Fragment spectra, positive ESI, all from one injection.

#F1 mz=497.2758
- Mz:132.0769; i:0.02
- Mz:150.0871; i:0.01
- Mz:212.0395; i:0.01
- Mz:230.0512; i:0.03
- Mz:252.0315; i:0.01
- Mz:309.1052; i:0.01
- Mz:311.2805; i:0.02
- Mz:385.1461; i:0.04
- Mz:386.1529; i:0.01
- Mz:441.2111; i:0.28; ion:C22H26N8NaO+ (C4H8 lost)
- Mz:442.2137; i:0.11
- Mz:443.2151; i:0.02
- Mz:497.2765; i:1.00; ion:precursor
-> Tentative composition C26H34N8NaO+. A better scan would help confirm this. RT = 341 s

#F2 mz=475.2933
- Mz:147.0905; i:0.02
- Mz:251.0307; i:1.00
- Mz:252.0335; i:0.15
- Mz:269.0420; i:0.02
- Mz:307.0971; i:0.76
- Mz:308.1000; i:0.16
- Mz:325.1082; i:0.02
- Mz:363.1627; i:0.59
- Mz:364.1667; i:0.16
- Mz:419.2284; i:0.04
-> Tentative composition C26H35N8O+. Another ion of the same compound would help confirm this. Some main peaks are unassigned, so the spectrum may be mixed. RT = 342 s

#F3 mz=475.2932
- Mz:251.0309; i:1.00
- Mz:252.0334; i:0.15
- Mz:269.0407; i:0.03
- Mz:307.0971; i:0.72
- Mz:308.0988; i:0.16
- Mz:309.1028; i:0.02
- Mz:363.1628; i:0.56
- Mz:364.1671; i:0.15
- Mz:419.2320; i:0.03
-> Tentative composition C26H35N8O+. Another ion of the same compound would help confirm this. Some main peaks are unassigned, so the spectrum may be mixed. RT = 344 s

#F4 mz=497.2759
- Mz:132.0724; i:0.06
- Mz:212.0379; i:0.05
- Mz:230.0528; i:0.14
- Mz:441.2144; i:0.28; ion:C23H29N4O5+ (C4H8 lost)
- Mz:442.2115; i:0.05
- Mz:497.2762; i:1.00; ion:precursor
-> Tentative composition C27H37N4O5+. A better scan would help confirm this. RT = 348 s

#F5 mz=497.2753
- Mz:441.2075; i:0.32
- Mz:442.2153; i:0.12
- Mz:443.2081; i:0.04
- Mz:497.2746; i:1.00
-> Tentative composition C27H37N4O5+. A better scan would help confirm this. RT = 349 s

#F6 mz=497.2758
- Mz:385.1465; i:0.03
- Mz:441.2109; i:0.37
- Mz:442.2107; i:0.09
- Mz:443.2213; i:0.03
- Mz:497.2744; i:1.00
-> Tentative composition C27H37N4O5+. A better scan would help confirm this. RT = 350 s

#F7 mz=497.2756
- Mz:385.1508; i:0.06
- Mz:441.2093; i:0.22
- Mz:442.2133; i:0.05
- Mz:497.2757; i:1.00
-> Tentative composition C27H37N4O5+. A better scan would help confirm this. RT = 352 s

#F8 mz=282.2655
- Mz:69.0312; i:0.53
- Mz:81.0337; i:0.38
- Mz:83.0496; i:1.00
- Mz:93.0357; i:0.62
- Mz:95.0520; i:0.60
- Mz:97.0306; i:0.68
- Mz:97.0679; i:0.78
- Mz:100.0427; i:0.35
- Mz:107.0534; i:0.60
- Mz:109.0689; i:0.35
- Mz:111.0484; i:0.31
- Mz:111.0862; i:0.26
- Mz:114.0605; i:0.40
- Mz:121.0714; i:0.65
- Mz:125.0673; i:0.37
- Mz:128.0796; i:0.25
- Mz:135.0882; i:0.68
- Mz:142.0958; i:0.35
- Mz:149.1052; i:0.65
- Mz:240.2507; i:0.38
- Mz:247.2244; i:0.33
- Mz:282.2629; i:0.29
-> Fragments with one fitting formula: 81.0337 C5H5O+. Formula: undetermined. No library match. RT = 361 s

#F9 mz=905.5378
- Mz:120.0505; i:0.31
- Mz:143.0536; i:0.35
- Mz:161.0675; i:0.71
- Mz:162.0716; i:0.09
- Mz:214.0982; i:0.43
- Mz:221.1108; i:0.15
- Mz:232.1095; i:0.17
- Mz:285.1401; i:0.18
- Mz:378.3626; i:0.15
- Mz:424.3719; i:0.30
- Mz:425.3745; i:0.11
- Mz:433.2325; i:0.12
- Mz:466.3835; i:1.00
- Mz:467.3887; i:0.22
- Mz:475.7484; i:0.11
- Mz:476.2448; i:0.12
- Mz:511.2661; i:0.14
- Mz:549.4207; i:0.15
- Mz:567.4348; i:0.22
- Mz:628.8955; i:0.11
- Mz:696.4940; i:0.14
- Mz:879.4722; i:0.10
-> Tentative composition C44H83NaO15P+. Another ion of the same compound would help confirm this. RT = 370 s

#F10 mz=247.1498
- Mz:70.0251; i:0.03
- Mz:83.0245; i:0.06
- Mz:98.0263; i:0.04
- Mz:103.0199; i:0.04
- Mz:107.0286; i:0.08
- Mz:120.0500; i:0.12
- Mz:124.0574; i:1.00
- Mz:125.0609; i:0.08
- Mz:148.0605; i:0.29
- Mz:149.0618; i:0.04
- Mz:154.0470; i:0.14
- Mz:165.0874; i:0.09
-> Formula: undetermined. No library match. RT = 402 s

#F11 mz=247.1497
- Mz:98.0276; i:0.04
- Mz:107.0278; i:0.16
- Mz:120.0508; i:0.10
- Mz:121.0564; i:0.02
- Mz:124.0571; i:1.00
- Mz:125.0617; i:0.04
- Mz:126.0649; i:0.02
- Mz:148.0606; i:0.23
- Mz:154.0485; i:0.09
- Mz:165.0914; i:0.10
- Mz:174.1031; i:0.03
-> Formula: undetermined. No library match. RT = 404 s

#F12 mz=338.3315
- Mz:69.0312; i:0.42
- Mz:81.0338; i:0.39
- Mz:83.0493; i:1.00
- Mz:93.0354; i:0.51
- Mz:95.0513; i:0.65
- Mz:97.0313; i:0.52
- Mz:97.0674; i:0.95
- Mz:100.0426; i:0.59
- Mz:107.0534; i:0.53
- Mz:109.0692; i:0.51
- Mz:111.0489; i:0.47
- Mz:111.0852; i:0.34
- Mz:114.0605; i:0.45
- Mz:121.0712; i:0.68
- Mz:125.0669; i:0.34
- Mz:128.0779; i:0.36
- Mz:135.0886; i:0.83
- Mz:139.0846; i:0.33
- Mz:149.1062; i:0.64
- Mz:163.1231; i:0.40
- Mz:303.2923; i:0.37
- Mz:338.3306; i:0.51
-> Fragments with one fitting formula: 83.0493 C5H7O+, 81.0338 C5H5O+. Formula: undetermined. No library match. RT = 410 s

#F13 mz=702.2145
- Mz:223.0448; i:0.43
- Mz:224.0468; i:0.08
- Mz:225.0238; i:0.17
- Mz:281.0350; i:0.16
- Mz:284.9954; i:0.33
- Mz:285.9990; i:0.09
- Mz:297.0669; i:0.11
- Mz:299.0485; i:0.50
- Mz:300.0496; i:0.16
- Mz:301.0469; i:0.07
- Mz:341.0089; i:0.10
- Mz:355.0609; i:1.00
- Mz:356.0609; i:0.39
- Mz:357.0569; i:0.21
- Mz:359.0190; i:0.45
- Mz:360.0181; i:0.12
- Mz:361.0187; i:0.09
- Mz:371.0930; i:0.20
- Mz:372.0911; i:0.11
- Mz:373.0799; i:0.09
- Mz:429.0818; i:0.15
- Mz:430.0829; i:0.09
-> Formula candidates: C30H35F3N3O13+ 0.88; C32H36N3O15+ 0.11. If right, neutral C30H34F3N3O13, [M+H]+. Assuming C30H35F3N3O13+: fragments: 372.0911 C13H17F3NO8+, 361.0187 C16H9O10+, 225.0238 C6H9O9+, 223.0448 C7H11O8+. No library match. RT = 414 s

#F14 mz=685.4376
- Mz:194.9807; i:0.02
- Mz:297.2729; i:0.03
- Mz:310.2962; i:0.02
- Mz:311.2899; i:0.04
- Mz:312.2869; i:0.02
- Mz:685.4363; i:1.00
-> Ion formula C42H63NaO4P+; adduct and structure open. Another ion of the same compound would help confirm this. RT = 421 s

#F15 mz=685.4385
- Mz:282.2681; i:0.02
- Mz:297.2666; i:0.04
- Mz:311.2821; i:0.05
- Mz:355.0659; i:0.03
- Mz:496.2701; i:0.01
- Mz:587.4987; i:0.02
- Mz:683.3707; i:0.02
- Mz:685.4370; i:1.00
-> Tentative composition C37H67O7P2+. A better scan would help confirm this. RT = 422 s

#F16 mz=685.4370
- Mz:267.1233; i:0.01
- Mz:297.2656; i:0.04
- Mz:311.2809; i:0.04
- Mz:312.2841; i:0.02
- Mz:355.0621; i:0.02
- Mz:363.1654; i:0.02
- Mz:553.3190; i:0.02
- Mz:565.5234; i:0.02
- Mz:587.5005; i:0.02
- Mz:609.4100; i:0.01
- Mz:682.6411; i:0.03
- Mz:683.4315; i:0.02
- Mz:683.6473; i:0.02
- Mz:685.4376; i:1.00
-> Tentative composition C37H67O7P2+. A better scan would help confirm this. RT = 424 s

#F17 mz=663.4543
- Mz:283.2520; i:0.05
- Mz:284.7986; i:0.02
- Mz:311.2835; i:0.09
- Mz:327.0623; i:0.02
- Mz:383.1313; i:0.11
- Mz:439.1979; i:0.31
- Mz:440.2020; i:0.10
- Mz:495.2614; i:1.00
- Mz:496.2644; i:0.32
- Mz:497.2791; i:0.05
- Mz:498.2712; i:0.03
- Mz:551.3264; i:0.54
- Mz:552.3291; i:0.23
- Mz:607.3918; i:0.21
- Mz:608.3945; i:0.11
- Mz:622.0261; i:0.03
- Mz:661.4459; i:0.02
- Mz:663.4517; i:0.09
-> Ion formula C42H64O4P+; adduct and structure open. A better scan would help confirm this. RT = 430 s

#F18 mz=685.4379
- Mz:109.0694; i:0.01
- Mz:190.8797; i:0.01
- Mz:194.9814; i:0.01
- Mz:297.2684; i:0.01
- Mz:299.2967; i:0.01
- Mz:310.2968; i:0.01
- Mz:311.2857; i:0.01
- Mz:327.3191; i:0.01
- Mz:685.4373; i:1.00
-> Tentative composition C37H67O7P2+. A better scan would help confirm this. RT = 436 s

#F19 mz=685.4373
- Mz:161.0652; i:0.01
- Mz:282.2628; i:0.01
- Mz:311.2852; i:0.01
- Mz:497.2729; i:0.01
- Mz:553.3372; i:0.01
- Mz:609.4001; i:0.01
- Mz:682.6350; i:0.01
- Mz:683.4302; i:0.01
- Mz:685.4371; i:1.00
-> Tentative composition C37H67O7P2+. A better scan would help confirm this. RT = 438 s

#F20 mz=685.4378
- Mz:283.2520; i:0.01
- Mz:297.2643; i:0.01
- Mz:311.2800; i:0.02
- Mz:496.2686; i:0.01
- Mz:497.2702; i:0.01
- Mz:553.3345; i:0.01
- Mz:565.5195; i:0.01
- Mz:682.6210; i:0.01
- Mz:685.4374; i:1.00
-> Tentative composition C37H67O7P2+. A better scan would help confirm this. RT = 441 s

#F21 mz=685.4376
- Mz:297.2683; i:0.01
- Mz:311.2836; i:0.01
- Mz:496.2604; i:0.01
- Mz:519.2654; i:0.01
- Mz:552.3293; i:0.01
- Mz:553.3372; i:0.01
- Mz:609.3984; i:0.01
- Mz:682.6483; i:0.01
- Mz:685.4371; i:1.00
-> Ion formula C42H63NaO4P+; adduct and structure open. Another ion of the same compound would help confirm this. RT = 443 s

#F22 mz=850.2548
- Mz:167.0318; i:0.07
- Mz:223.0452; i:0.24; ion:C7H11O8+
- Mz:225.0251; i:0.06; ion:C6H9O9+
- Mz:281.0363; i:0.09
- Mz:284.9935; i:0.15; ion:C3H9O15+
- Mz:297.0692; i:0.09
- Mz:299.0495; i:0.36
- Mz:300.0520; i:0.09
- Mz:341.0049; i:0.06
- Mz:355.0604; i:1.00
- Mz:356.0609; i:0.36
- Mz:357.0579; i:0.20
- Mz:359.0196; i:0.35
- Mz:360.0199; i:0.10; ion:C12H10NO12+
- Mz:361.0125; i:0.06
- Mz:371.0929; i:0.35
- Mz:372.0925; i:0.13; ion:C15H18NO10+
- Mz:373.0845; i:0.08
- Mz:429.0824; i:0.23; ion:C21H17O10+
- Mz:430.0841; i:0.13
- Mz:445.1130; i:0.07; ion:C22H21O10+
- Mz:446.1153; i:0.07
-> Tentative composition C42H44NO18+. Another ion of the same compound would help confirm this. RT = 455 s

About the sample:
Organism listed for the study: Skin microbe isolates
Instrument: impact HD
Medium: TSB
Setting: human skin isolate
Extract: SPE HLB, 100% MeOH elution
Material: culture extract of skin isolate
Dataset: Human Skin Microbiome Isolates
